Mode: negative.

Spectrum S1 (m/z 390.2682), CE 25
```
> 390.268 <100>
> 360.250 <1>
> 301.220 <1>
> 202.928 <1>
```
Ion formula probably C20H40NO4S-. Observed at 2.1 min.

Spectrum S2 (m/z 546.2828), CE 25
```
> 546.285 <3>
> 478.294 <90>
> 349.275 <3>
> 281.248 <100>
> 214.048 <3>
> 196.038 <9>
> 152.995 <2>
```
Tentative formulas, best first: C26H45NO9P- 0.23. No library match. Observed at 2.2 min.

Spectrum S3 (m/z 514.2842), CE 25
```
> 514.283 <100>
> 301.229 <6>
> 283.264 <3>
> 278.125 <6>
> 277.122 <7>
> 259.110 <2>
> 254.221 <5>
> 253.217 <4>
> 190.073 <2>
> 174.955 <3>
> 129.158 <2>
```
Ion formula probably C26H44NO7S-. A better scan would help confirm this. Observed at 2.6 min.

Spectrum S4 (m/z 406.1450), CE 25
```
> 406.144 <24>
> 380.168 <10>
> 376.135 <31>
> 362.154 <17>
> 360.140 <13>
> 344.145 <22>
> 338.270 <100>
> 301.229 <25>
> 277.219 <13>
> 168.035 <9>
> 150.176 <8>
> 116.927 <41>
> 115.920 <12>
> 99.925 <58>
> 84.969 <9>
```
Losses from the precursor: CO2 to 362.154, CH2O2 to 360.140. No formula scored well. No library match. Observed at 2.7 min.

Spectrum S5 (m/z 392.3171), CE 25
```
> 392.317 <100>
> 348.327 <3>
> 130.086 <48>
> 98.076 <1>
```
Tentatively the lipid FA 18:2 amide of leucine (C24H43NO3, [M-H]-). A better scan would help confirm this. Observed at 3.0 min.

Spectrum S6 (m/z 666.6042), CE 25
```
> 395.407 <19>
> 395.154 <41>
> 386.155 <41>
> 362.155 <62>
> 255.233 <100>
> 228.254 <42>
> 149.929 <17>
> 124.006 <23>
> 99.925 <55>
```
Ion formula probably C41H80NO5-. Observed at 3.5 min.

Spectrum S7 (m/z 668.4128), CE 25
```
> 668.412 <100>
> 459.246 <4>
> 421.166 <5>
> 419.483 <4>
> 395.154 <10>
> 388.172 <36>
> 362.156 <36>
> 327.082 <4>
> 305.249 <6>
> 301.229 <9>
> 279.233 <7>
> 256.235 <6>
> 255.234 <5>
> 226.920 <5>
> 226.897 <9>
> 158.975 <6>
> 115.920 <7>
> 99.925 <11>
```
Tentative formulas, best first: C34H58N3O10- 0.51. The first would be C34H59N3O10 as [M-H]-. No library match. Observed at 3.6 min.

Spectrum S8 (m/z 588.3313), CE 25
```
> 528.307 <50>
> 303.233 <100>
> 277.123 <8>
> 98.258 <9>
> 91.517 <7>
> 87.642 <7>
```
Tentatively the lipid LPC 20:4 (C28H50NO7P, [M+HCOO]-). Observed at 3.8 min.

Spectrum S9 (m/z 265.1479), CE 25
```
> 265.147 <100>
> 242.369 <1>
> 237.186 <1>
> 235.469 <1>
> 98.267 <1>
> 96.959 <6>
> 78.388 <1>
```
The ion is C12H25O4S-. A better scan would help confirm this. Observed at 4.0 min.

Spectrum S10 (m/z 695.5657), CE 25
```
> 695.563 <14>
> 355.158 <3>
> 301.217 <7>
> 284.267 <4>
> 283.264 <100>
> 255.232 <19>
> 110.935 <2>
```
Tentative formulas, best first: C42H79O5S- 0.67. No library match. Observed at 4.2 min.

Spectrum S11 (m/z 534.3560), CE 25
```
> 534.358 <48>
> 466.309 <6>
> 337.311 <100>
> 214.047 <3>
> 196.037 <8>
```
Likely the lipid LPE 22:1 (C27H54NO7P, [M-H]-). Observed at 4.3 min.

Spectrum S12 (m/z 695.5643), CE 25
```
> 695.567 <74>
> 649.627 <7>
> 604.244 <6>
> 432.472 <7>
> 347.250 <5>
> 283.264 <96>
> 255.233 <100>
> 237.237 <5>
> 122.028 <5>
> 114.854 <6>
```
Tentative formulas, best first: C45H75O5- 0.09. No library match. Observed at 4.5 min.

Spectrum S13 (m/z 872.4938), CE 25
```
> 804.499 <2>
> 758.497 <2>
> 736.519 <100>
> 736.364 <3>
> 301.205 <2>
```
Ion formula probably C44H75NO14P-. Another ion of the same compound would help confirm this. Observed at 4.8 min.

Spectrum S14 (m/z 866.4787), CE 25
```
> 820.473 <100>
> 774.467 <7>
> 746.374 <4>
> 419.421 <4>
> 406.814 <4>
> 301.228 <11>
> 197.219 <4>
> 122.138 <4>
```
Losses from the precursor: CH2O2 to 820.473. Ion formula probably C43H64N9O10-. Observed at 4.8 min.

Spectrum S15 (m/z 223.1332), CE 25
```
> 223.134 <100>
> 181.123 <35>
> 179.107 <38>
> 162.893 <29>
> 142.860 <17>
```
Losses from the precursor: C2H2O to 181.123. Ion formula probably C13H19O3-. Observed at 4.8 min.

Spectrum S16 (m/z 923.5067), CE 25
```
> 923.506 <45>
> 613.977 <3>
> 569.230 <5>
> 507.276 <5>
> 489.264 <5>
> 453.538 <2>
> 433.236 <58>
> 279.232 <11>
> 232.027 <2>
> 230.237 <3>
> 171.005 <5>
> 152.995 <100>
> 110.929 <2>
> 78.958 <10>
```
Ion formula probably C45H81O15P2-. The call may need more than this one scan. Observed at 5.3 min.

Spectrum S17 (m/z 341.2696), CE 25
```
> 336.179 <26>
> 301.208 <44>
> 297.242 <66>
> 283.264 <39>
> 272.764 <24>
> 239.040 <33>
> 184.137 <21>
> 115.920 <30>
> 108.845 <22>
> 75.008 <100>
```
Peaks explained: 297.242 C18H33O3-, 283.264 C18H35O2-. Ion formula probably C20H37O4-. The spectrum may be mixed. Observed at 5.3 min.

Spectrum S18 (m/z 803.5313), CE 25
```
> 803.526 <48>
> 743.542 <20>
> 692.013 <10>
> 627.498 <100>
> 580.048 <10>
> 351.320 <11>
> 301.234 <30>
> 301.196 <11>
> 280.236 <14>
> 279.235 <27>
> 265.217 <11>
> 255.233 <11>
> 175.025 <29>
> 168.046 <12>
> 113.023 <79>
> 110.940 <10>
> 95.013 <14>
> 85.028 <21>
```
Losses from the precursor: C6H8O6 to 627.498. No formula scored well. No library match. Observed at 5.4 min.

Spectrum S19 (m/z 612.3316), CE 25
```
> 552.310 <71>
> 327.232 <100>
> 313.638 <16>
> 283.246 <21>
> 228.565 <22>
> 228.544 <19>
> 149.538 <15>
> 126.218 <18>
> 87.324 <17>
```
Losses from the precursor: C2H4O2 to 552.310. Main product ions: 552.310 C29H47NO7P-, 327.232 C22H31O2-. Likely the lipid LPC 22:6 (C30H50NO7P, [M+HCOO]-). Observed at 5.5 min.

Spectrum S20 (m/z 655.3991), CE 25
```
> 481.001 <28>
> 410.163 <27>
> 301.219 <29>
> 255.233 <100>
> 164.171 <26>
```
Ion formula probably C36H60ClO8-. Another ion of the same compound would help confirm this. Observed at 5.8 min.

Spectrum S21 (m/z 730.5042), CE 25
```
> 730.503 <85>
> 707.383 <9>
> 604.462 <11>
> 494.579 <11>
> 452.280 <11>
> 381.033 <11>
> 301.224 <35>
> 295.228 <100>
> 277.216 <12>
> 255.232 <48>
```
[M-H]- of PE 34:2;O, C39H74NO9P. A better scan would help confirm this. Observed at 6.0 min.

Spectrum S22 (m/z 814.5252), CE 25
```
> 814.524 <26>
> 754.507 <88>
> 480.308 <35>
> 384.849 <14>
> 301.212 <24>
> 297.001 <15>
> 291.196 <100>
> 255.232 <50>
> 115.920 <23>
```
Likely the lipid PC 34:4;O (C42H76NO9P, [M+HCOO]-). Observed at 6.3 min.

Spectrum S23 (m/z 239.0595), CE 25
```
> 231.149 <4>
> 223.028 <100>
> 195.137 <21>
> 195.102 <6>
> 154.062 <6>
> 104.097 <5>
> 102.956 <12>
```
Tentative formulas, best first: C8H15O6S- 0.20. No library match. Observed at 6.7 min.

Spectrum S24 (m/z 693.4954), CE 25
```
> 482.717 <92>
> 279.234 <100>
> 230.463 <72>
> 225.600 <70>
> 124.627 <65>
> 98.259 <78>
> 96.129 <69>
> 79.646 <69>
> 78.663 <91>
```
Ion formula probably C40H69O9-. Some main peaks are unassigned, so the spectrum may be mixed. Observed at 6.7 min.

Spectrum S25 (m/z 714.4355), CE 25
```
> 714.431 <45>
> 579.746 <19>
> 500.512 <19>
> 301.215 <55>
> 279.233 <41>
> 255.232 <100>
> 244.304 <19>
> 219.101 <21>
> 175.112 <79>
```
No formula scored well. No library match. Observed at 6.9 min.

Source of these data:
MS platform: Thermo Q Exactive Plus Orbitrap
Study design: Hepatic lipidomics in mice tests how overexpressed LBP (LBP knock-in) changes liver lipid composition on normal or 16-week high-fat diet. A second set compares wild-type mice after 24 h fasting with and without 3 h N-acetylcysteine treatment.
Run type: pooled QC
Method: negative mode, reversed phase C18
Run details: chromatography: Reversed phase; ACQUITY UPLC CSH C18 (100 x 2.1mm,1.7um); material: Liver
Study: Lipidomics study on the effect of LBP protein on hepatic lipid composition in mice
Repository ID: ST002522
